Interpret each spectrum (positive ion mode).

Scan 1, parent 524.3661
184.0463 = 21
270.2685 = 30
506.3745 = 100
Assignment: Ion formula probably C26H55NO7P+. A better scan would help confirm this. Some main peaks are unassigned, so the spectrum may be mixed. It comes off at 21.3 min.

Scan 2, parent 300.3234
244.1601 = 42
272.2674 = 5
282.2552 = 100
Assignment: The ion is C19H42NO+. A better scan would help confirm this. Some main peaks are unassigned, so the spectrum may be mixed. It comes off at 21.4 min.

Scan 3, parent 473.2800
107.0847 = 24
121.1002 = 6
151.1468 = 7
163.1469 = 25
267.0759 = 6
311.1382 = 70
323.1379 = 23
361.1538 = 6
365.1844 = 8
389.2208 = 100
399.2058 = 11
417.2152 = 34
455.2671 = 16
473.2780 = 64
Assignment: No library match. No formula scored well. Fragments with one fitting formula: 163.1469 C12H19+, 151.1468 C11H19+, 121.1002 C9H13+, 107.0847 C8H11+. It comes off at 21.2 min.

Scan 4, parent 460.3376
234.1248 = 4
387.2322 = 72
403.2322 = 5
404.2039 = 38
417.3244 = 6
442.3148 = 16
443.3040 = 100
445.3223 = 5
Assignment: Ion formula probably C28H46NO4+. A better scan would help confirm this. Some main peaks are unassigned, so the spectrum may be mixed. It comes off at 21.3 min.

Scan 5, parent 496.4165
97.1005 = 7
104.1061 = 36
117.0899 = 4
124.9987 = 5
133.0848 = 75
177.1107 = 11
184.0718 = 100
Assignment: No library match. No formula scored well. Fragments with one fitting formula: 133.0848 C6H13O3+, 104.1061 C5H14NO+, 97.1005 C7H13+. Commonly read as 133.0848 (polyethylene glycol unit), 104.1061 (choline), though other structures fit. It comes off at 20.8 min.

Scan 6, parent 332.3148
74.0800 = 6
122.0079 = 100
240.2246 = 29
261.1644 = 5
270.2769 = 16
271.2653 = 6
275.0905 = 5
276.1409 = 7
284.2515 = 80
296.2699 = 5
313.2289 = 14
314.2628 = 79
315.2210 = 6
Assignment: Ion formula probably C19H42NO3+. A better scan would help confirm this. It comes off at 20.6 min.

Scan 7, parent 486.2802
298.0974 = 5
337.2064 = 26
338.2013 = 100 [C26H26+•]
353.1783 = 7
354.1994 = 12 [C19H30O6+•]
443.2264 = 16 [C25H33NO6+•]
Assignment: Ion formula probably C28H40NO6+. A better scan would help confirm this. It comes off at 20.5 min.

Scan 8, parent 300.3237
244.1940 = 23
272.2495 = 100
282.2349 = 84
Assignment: The ion is C19H42NO+. A better scan would help confirm this. Some main peaks are unassigned, so the spectrum may be mixed. It comes off at 20.4 min.

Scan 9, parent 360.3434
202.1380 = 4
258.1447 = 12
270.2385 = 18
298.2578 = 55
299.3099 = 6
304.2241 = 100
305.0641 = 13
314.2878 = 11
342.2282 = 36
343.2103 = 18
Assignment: The ion is C21H46NO3+. A better scan would help confirm this. It comes off at 21.3 min.

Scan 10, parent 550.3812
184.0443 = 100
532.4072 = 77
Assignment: Ion formula probably C28H57NO7P+. It comes off at 21.0 min.

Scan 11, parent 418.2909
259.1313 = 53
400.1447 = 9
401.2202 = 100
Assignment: Ion formula probably C25H40NO4+. A better scan would help confirm this. Some main peaks are unassigned, so the spectrum may be mixed. It comes off at 19.8 min.

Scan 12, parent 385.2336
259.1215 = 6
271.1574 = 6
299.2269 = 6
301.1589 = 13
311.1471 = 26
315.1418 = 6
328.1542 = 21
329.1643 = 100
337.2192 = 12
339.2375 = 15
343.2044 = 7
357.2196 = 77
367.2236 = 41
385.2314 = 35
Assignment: The ion is C24H33O4+. A better scan would help confirm this. Some main peaks are unassigned, so the spectrum may be mixed. It comes off at 20.1 min.

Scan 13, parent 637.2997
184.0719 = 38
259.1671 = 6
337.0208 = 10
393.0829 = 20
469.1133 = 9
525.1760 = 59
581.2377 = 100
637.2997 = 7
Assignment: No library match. Ranked ion formulas (unconfirmed): C27H50NaO15+ (96% of fragment height). Precursor loses C4H8 to 581.2377. It comes off at 21.1 min.

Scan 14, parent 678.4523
133.0637 = 27 [C9H9O+]
177.0895 = 100 [C11H13O2+]
184.0719 = 23 [C9H12O4+•]
Assignment: Ion formula probably C38H64NO9+. It comes off at 21.0 min.

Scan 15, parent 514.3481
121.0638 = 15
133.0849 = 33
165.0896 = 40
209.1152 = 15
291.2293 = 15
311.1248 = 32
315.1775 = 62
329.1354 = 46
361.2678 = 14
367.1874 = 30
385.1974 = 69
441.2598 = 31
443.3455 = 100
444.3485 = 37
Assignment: Ion C31H48NO5+, likely [M+NH4]+ of C31H44O5; structure open. It comes off at 20.6 min.

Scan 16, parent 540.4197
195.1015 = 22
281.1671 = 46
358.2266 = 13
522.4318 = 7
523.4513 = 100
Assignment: Ion formula probably C31H58NO6+. A better scan would help confirm this. Some main peaks are unassigned, so the spectrum may be mixed. It comes off at 20.6 min.

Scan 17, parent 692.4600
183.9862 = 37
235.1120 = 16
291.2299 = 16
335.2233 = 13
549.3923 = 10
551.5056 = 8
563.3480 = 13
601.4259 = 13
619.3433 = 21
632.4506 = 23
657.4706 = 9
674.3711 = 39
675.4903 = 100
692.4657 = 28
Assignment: Ion formula probably C41H62N3O6+. A better scan would help confirm this. It comes off at 19.9 min.

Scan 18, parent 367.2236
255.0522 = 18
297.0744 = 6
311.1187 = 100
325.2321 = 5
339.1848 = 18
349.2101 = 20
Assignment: Ion formula probably C24H31O3+. This ion alone may not settle the call. Some main peaks are unassigned, so the spectrum may be mixed. It comes off at 20.0 min.

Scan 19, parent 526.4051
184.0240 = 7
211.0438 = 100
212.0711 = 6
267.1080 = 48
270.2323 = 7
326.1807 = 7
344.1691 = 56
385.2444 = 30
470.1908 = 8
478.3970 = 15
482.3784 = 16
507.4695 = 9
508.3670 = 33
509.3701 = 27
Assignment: Ion formula probably C30H56NO6+. A better scan would help confirm this. It comes off at 20.6 min.

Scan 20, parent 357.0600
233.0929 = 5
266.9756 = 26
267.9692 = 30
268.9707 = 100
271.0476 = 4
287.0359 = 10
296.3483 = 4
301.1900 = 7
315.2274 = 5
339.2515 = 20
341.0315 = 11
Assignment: Reads as inorganic or metal-containing ion. A better scan would help confirm this. It comes off at 19.8 min.

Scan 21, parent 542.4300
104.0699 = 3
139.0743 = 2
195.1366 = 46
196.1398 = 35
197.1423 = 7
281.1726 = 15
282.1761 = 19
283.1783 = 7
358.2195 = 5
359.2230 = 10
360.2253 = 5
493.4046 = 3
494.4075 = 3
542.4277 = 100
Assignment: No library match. No formula scored well. Fragments with one fitting formula: 104.0699 C4H10NO2+. It comes off at 20.1 min.

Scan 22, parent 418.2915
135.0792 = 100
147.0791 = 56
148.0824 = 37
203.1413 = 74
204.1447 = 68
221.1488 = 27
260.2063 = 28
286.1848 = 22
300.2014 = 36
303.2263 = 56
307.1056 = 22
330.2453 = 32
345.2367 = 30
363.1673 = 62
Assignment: Ion formula probably C25H40NO4+. Some main peaks are unassigned, so the spectrum may be mixed. It comes off at 20.9 min.

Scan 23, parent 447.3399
347.2532 = 43 [C20H36NaO3+ (loss of C6H12O)]
359.2523 = 100 [C21H36NaO3+ (loss of C5H12O)]
360.2477 = 9
391.2310 = 10
401.2519 = 11
411.3240 = 8
417.3306 = 7 [C25H46NaO3+ (loss of CH2O)]
429.3362 = 78
430.3169 = 15
431.1116 = 7
Assignment: Ion formula probably C26H48NaO4+. A better scan would help confirm this. It comes off at 19.8 min.
Possible structures for C26H48O4 [M+Na]+ (probability): DINCH, CC(C)CCCCCCOC(=O)C1CCCCC1C(=O)OCCCCCCC(C)C 0.10 | not listed 0.90

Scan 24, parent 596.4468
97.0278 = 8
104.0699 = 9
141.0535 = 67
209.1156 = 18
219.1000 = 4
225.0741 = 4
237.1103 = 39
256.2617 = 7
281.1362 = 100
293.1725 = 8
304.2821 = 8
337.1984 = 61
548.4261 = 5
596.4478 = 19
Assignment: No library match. No formula scored well. Fragments with one fitting formula: 141.0535 C7H9O3+, 104.0699 C4H10NO2+, 97.0278 C5H5O2+. It comes off at 20.7 min.

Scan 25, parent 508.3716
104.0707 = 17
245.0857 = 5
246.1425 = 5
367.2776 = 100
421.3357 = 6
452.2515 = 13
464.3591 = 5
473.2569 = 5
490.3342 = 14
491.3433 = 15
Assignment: Ion formula probably C26H55NO6P+. A better scan would help confirm this. Some main peaks are unassigned, so the spectrum may be mixed. It comes off at 20.0 min.

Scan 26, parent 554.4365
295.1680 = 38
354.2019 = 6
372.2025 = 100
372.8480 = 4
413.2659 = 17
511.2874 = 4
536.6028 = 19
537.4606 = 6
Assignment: The ion is C32H60NO6+. A better scan would help confirm this. Some main peaks are unassigned, so the spectrum may be mixed. It comes off at 20.0 min.

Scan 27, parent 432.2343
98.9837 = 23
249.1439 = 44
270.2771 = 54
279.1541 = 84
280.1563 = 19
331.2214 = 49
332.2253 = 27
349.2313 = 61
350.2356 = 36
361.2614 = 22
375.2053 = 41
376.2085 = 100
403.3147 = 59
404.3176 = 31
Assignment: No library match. No formula scored well. It comes off at 20.5 min.

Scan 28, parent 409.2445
303.2269 = 4
327.2267 = 10
363.2029 = 100 [C23H27N2O2+ (loss of C2H6O)]
373.2980 = 12
409.2395 = 16
Assignment: Ion formula probably C25H33N2O3+. A better scan would help confirm this. It comes off at 20.5 min.

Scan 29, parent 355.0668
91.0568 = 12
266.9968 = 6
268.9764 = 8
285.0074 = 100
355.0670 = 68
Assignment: Reads as siloxane background ion. It comes off at 20.6 min.

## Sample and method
Organism or sample type: Homo sapiens
MS platform: LTQ Orbitrap Velos
Preparation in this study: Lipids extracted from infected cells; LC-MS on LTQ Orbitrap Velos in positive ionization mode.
Strain: 2B4
Treatment: icSARS-CoV delta ORF6 mutant infection
Time: 48 h post-infection
Method: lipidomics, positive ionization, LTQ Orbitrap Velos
Material: cells
Dose: MOI 5
Data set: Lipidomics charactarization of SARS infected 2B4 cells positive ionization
Keywords: proteomics
